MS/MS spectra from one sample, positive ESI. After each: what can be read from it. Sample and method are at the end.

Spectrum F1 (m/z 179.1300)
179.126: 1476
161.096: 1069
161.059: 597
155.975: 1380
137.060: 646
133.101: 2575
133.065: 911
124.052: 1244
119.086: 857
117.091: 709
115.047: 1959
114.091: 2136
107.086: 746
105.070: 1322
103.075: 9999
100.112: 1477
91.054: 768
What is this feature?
By mass alone: 133.101 C10H13+, 119.086 C9H11+, 114.091 C6H12NO+, 107.086 C8H11+, 105.070 C8H9+, 100.112 C6H14N+. Formula: undetermined. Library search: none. tR 151 s.

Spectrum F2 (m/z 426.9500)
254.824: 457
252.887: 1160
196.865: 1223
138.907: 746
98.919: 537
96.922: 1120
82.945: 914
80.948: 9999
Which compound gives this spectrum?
Reads as inorganic or metal-containing ion. tR 36 s.

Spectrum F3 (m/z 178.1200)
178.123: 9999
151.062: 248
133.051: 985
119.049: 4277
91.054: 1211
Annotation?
Formula: undetermined. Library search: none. tR 62 s.

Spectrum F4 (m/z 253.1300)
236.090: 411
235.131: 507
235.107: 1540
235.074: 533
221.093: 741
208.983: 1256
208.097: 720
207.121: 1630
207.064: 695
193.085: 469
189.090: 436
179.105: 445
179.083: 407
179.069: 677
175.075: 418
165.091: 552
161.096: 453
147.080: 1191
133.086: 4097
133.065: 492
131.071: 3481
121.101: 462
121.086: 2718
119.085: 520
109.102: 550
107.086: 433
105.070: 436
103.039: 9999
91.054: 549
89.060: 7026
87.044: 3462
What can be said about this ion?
Tentative formulas, best first: C11H17N4O3+, score 0.55. If right, neutral C11H16N4O3, [M+H]+. Under C11H17N4O3+: main product ions: 133.065 C9H9O+, 131.071 C6H11O3+, 121.101 C9H13+, 121.086 C5H13O3+, 119.085 C9H11+, 109.102 C8H13+, 107.086 C8H11+, 105.070 C8H9+, 103.039 C4H7O3+, 91.054 C7H7+, 87.044 C4H7O2+. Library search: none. tR 147 s.

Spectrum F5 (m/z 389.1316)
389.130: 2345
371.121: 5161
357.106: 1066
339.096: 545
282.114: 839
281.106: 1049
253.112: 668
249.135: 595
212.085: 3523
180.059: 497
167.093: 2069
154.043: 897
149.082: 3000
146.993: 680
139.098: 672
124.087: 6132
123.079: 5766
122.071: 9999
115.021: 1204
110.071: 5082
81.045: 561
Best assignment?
Losses from the precursor: H2O to 371.121, CH4O to 357.106. By mass alone: 167.093 C7H11N4O+, 149.082 C7H9N4+, 139.098 C6H11N4+, 124.087 C6H10N3+, 122.071 C6H8N3+, 110.071 C5H8N3+, 81.045 C4H5N2+. Often a marker: 110.071 (histidine immonium); isomers are possible. Tentative formulas, best first: C15H25N4O4S2+, score 0.36. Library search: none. tR 158 s.

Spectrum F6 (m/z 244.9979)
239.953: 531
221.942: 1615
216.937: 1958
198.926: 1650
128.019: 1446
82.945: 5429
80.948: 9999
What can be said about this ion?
Reads as inorganic or metal-containing ion. tR 36 s.

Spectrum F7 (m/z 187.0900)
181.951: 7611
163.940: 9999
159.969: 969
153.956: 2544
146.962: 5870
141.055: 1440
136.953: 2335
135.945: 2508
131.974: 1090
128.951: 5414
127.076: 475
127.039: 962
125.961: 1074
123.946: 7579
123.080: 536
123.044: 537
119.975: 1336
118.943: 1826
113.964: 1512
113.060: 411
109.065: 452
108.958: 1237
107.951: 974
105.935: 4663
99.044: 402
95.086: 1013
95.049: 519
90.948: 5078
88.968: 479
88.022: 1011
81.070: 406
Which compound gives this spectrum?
By mass alone: 95.086 C7H11+, 95.049 C6H7O+. Formula: undetermined. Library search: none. tR 99 s.

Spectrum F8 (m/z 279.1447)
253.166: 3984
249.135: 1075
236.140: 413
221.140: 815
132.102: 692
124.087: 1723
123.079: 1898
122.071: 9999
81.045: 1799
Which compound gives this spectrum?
Losses from the precursor: CH2O to 249.135. By mass alone: 132.102 C6H14NO2+, 124.087 C6H10N3+, 122.071 C6H8N3+, 81.045 C4H5N2+. Formula: undetermined. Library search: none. tR 76 s.

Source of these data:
Organism or sample type: Pseudo-nitzschia delicatissima
Acquired on: Q-Exactive
Run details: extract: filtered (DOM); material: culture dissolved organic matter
Dataset: Pseudonitzschia Metabolomes
